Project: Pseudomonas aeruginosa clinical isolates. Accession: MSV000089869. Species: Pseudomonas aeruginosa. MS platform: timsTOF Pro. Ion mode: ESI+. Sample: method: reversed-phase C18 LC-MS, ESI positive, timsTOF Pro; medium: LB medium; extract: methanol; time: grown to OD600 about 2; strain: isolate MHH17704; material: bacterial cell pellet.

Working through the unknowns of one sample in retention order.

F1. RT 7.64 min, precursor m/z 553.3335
Intense, over 50%:
70.065 [C4H8N+], 244.129 [C10H18N3O4+]
Moderate, 15 to 50%:
86.097 [C5H12N+], 211.144 [C11H19N2O2+]
Faint, up to 15%:
71.068, 72.081 [C4H10N+], 84.045 [C4H6NO+], 98.060 [C5H8NO+], 120.082 [C8H10N+], 130.050 [C5H8NO3+], 136.077, 147.077 [C5H11N2O3+], 183.149 [C10H19N2O+], 212.148, 245.114, 245.132, 310.214, 553.334 [C26H45N6O7+ (precursor)]
Result: [M+H]+ of C26H44N6O7; a weak lead is CC(C)CC(N)C(=O)N1CCCC1C(=O)NC(C(=O)N1CCCC1C(=O)NC(CCC(N)=O)C(=O)O)C(C)C or something close to it. Estimated probability 0.52.
Candidates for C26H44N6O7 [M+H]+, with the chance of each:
CC(C)CC(N)C(=O)N1CCCC1C(=O)NC(C(=O)N1CCCC1C(=O)NC(CCC(N)=O)C(=O)O)C(C)C: 52%
something else: 48%

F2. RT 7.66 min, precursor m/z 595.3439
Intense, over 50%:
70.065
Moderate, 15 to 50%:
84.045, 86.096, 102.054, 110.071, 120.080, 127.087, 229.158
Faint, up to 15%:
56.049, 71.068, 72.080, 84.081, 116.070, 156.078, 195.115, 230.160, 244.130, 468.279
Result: Fragments with one fitting formula: 127.087 C6H11N2O+, 110.071 C5H8N3+, 86.096 C5H12N+, 84.081 C5H10N+, 84.045 C4H6NO+, 70.065 C4H8N+, 56.049 C3H6N+. No formula scored well. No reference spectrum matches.

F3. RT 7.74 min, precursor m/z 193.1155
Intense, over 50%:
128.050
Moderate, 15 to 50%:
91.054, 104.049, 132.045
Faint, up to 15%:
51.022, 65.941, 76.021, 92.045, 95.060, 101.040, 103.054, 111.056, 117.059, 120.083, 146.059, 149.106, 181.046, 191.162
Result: No formula scored well. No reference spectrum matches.

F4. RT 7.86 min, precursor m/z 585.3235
Intense, over 50%:
70.065 [C4H8N+]
Moderate, 15 to 50%:
72.080 [C4H10N+], 84.044 [C4H6NO+], 86.096 [C5H12N+], 169.134 [C9H17N2O+], 197.129 [C10H17N2O2+], 328.223 [C16H30N3O4+]
Faint, up to 15%:
71.069, 83.061 [C4H7N2+], 101.071 [C4H9N2O+], 102.055 [C4H8NO2+], 129.067 [C5H9N2O2+], 167.082 [C8H11N2O2+], 230.115, 240.097 [C10H14N3O4+], 258.108, 329.229, 567.312
Result: [M+H]+ of C26H44N6O9; a weak lead is CC(C)CC(NC(=O)C(NC(=O)C1CCCN1C(=O)C(CCC(=O)O)NC(=O)C(N)CCC(N)=O)C(C)C)C(=O)O or something close to it. Estimated probability 0.52.
Candidates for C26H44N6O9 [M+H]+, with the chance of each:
CC(C)CC(NC(=O)C(NC(=O)C1CCCN1C(=O)C(CCC(=O)O)NC(=O)C(N)CCC(N)=O)C(C)C)C(=O)O: 10%
something else: 90%

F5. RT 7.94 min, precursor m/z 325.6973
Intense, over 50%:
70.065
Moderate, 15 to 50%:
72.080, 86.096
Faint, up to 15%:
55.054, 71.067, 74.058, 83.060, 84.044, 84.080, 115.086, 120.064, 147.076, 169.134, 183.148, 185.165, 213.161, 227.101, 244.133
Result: Fragments with one fitting formula: 86.096 C5H12N+, 84.044 C4H6NO+, 72.080 C4H10N+, 70.065 C4H8N+, 55.054 C4H7+. No formula scored well. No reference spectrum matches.

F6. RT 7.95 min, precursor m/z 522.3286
Intense, over 50%:
70.065 [C4H8N+]
Moderate, 15 to 50%:
84.044 [C4H6NO+], 86.096 [C5H12N+], 213.124 [C10H17N2O3+]
Faint, up to 15%:
72.080, 84.081 [C5H10N+], 98.060 [C5H8NO+], 102.057, 110.073, 116.071 [C5H10NO2+], 120.082, 121.083, 130.050 [C5H8NO3+], 183.148, 195.114 [C10H15N2O2+], 211.144 [C11H19N2O2+], 308.199, 409.242
Result: Likely formula C26H43N5O6 ([M+H]+, ion C26H44N5O6+). Likely class: Polypeptides. This scan alone may not settle the call. Estimated probability 0.93.

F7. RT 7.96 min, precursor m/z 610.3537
Intense, over 50%:
70.065 [C4H8N+]
Moderate, 15 to 50%:
86.096 [C5H12N+], 286.177 [C13H24N3O4+], 325.187, 610.355 [C28H48N7O8+ (precursor)]
Faint, up to 15%:
71.068, 72.080, 87.054, 98.060 [C5H8NO+], 125.070 [C6H9N2O+], 167.081 [C8H11N2O2+], 183.149 [C10H19N2O+], 184.108, 195.077 [C9H11N2O3+], 211.143 [C9H17N5O+•], 212.104 [C9H14N3O3+], 422.239 [C20H32N5O5+], 497.270
Result: [M+H]+ of C28H47N7O8; a weak lead is CCC(C)C(N)C(=O)N1CCCC1C(=O)NC(CC(N)=O)C(=O)N1CCCC1C(=O)NC(C(=O)NCC(=O)O)C(C)CC or something close to it. Estimated probability 0.51.
Candidates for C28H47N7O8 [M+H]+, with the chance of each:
CCC(C)C(N)C(=O)N1CCCC1C(=O)NC(CC(N)=O)C(=O)N1CCCC1C(=O)NC(C(=O)NCC(=O)O)C(C)CC: 10%
something else: 90%

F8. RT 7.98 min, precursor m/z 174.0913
Intense, over 50%:
174.092 [C11H12NO+ (precursor)]
Moderate, 15 to 50%:
130.064 [C9H8N+ (C2H4O lost)], 159.068 [C10H9NO+•]
Faint, up to 15%:
65.039 [C5H5+], 68.012, 89.038 [C7H5+ (C4H7NO lost)], 91.055 [C7H7+ (C4H5NO lost)], 92.049 [C6H6N+ (C5H6O lost)], 93.059, 103.056, 104.049 [C7H6N+ (C4H6O lost)], 105.047, 106.065 [C7H8N+ (C4H4O lost)], 115.055 [C9H7+ (C2H5NO lost)], 120.044 [C7H6NO+ (C4H6 lost)], 144.045 [C9H6NO+ (C2H6 lost)], 158.060 [C10H8NO+ (CH4 lost)], 160.071
Result: Likely formula C11H11NO ([M+H]+, ion C11H12NO+). Likely class: Quinolines and derivatives. Estimated probability 0.84.

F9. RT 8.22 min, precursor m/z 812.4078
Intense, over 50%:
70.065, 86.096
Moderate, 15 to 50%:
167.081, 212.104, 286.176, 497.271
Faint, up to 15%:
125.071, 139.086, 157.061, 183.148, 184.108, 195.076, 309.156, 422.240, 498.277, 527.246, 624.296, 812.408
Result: Fragments with one fitting formula: 157.061 C6H9N2O3+, 139.086 C7H11N2O+, 86.096 C5H12N+, 70.065 C4H8N+. No formula scored well. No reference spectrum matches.

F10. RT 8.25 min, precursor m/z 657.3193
Intense, over 50%:
245.113, 657.319 [C30H46N6NaO9+ (precursor)]
Faint, up to 15%:
70.064 [C4H8N+], 72.081, 86.096, 171.113, 217.134 [C13H17N2O+], 246.117, 268.165, 316.168, 387.238, 392.182 [C19H26N3O6+], 415.235, 428.260, 489.235, 556.273 [C26H39N5NaO7+], 560.269, 595.322
Result: Tentative composition C30H46N6NaO9+. This ion alone may not settle the call. Estimated probability 0.63.

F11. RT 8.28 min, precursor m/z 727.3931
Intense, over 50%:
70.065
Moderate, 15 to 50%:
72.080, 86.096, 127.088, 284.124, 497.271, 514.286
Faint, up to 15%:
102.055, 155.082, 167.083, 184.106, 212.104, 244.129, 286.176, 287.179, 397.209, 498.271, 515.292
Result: Fragments with one fitting formula: 155.082 C7H11N2O2+, 102.055 C4H8NO2+, 86.096 C5H12N+, 70.065 C4H8N+. No formula scored well. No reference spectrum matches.

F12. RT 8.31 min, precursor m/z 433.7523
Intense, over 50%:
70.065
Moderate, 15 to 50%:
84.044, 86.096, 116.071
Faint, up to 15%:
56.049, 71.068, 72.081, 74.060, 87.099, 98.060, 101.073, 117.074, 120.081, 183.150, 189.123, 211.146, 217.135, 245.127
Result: Fragments with one fitting formula: 120.081 C8H10N+, 116.071 C5H10NO2+, 98.060 C5H8NO+, 86.096 C5H12N+, 84.044 C4H6NO+, 74.060 C3H8NO+, 72.081 C4H10N+, 70.065 C4H8N+. No formula scored well. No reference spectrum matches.

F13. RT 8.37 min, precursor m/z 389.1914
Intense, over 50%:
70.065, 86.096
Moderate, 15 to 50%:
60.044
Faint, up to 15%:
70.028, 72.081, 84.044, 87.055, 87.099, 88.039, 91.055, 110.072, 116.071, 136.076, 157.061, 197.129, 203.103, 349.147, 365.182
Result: Fragments with one fitting formula: 157.061 C6H9N2O3+, 136.076 C8H10NO+, 116.071 C5H10NO2+, 110.072 C5H8N3+, 84.044 C4H6NO+, 72.081 C4H10N+, 60.044 C2H6NO+. No formula scored well. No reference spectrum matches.

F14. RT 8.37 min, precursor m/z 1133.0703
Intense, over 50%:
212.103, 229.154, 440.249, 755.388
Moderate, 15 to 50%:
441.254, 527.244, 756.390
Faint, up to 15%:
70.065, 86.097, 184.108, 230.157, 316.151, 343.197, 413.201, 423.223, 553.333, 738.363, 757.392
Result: Fragments with one fitting formula: 86.097 C5H12N+, 70.065 C4H8N+. No formula scored well. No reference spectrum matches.

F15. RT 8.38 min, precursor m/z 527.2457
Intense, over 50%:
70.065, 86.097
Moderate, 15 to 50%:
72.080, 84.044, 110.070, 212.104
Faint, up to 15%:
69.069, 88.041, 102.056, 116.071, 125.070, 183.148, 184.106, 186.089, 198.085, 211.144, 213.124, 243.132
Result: Fragments with one fitting formula: 116.071 C5H10NO2+, 86.097 C5H12N+, 84.044 C4H6NO+, 72.080 C4H10N+, 70.065 C4H8N+. No formula scored well. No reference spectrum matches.

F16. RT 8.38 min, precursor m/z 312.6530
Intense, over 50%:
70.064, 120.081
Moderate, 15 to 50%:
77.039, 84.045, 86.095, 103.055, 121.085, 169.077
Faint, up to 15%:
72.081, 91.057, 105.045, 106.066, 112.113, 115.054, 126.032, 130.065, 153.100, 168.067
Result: Fragments with one fitting formula: 112.113 C7H14N+, 105.045 C6H5N2+, 103.055 C8H7+, 84.045 C4H6NO+, 77.039 C6H5+, 72.081 C4H10N+. No formula scored well. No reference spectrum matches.

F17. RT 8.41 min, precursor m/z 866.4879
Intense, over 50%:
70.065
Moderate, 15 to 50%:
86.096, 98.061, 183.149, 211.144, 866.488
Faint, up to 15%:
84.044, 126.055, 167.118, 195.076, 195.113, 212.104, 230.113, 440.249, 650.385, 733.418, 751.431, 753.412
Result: Fragments with one fitting formula: 126.055 C6H8NO2+, 98.061 C5H8NO+, 86.096 C5H12N+, 70.065 C4H8N+. No formula scored well. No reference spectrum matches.

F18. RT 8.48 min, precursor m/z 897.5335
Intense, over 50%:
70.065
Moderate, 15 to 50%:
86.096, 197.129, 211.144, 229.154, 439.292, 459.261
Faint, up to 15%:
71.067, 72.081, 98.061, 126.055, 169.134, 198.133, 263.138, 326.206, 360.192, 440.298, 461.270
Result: Fragments with one fitting formula: 169.134 C9H17N2O+, 126.055 C6H8NO2+, 98.061 C5H8NO+, 86.096 C5H12N+, 72.081 C4H10N+, 70.065 C4H8N+. No formula scored well. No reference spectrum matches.

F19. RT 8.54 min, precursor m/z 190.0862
Intense, over 50%:
144.045 [C9H6NO+ (C2H6O lost)], 172.076 [C11H10NO+ (H2O lost)], 190.086 [C11H12NO2+ (precursor)]
Moderate, 15 to 50%:
77.038 [C6H5+], 89.038 [C7H5+], 105.034 [C7H5O+ (C4H7NO lost)], 162.056 [C9H8NO2+ (C2H4 lost)], 171.092, 173.082
Faint, up to 15%:
68.996 [C3HO2+], 92.049 [C6H6N+ (C5H6O2 lost)], 103.055, 104.049 [C7H6N+ (C4H6O2 lost)], 115.054 [C9H7+ (C2H5NO2 lost)], 116.050 [C8H6N+ (C3H6O2 lost)], 118.066, 144.079, 169.075
Result: Tentative composition C11H12NO2+. The call may need more than this one scan. Estimated probability 0.82.

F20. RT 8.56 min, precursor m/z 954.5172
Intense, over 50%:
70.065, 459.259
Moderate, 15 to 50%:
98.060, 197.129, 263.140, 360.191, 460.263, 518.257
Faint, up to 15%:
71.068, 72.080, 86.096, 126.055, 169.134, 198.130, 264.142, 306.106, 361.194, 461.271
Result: Fragments with one fitting formula: 169.134 C9H17N2O+, 98.060 C5H8NO+, 72.080 C4H10N+, 70.065 C4H8N+. No formula scored well. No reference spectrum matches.

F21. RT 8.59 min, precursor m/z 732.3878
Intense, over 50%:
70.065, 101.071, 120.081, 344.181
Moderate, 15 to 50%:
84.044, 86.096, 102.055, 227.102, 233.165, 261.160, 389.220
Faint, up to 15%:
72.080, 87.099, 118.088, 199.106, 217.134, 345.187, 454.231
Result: Fragments with one fitting formula: 120.081 C8H10N+, 102.055 C4H8NO2+, 101.071 C4H9N2O+, 86.096 C5H12N+, 84.044 C4H6NO+, 72.080 C4H10N+. No formula scored well. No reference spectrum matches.

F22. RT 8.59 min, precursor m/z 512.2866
Intense, over 50%:
70.065 [C4H8N+]
Faint, up to 15%:
69.069 [C5H9+], 72.081 [C4H10N+], 74.059, 84.044 [C4H6NO+], 86.096 [C5H12N+], 87.055 [C3H7N2O+], 102.055 [C4H8NO2+], 102.065, 110.072 [C5H8N3+], 126.055 [C6H8NO2+], 130.086, 141.101, 155.081 [C7H11N2O2+], 183.152, 229.155 [C11H21N2O3+], 230.111, 311.217
Result: Tentative composition C27H38N5O5+. This ion alone may not settle the call. Estimated probability 0.67.

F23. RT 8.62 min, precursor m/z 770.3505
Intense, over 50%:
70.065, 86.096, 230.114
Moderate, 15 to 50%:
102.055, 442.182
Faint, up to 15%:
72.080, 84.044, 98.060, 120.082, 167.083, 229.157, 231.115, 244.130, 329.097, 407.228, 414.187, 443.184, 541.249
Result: Fragments with one fitting formula: 102.055 C4H8NO2+, 98.060 C5H8NO+, 86.096 C5H12N+, 70.065 C4H8N+. No formula scored well. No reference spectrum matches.

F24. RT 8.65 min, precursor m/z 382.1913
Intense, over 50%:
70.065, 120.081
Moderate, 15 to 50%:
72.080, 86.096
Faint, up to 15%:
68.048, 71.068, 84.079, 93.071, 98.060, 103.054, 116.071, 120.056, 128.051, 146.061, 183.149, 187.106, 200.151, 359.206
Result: Fragments with one fitting formula: 120.081 C8H10N+, 120.056 C6H6N3+, 116.071 C5H10NO2+, 103.054 C8H7+, 86.096 C5H12N+, 72.080 C4H10N+. No formula scored well. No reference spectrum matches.

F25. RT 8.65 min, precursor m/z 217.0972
Intense, over 50%:
72.045 [C3H6NO+], 118.065 [C8H8N+ (C4H5NO2 lost)], 130.065 [C9H8N+ (C3H5NO2 lost)], 157.077 [C10H9N2+ (C2H4O2 lost)]
Moderate, 15 to 50%:
77.040 [C6H5+], 100.039 [C4H6NO2+], 158.061 [C10H8NO+ (C2H5NO lost)], 158.080, 175.089
Faint, up to 15%:
70.064, 112.094, 113.062, 119.069, 140.054, 156.079, 157.066 [C11H9O+ (CH4N2O lost)], 159.062, 171.091 [C11H11N2+ (CH2O2 lost)]
Result: Tentative composition C12H13N2O2+. The call may need more than this one scan. Estimated probability 0.81.
Candidates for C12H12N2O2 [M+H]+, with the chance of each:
N-Acetyl-beta-oxotryptamine, CC(=O)NCC(=O)c1c[nH]c2ccccc12: 50%
N-[(1S)-1-(1H-indol-3-yl)-2-oxoethyl]acetamide, CC(=O)NC(C=O)c1c[nH]c2ccccc12: 3%
something else: 47%
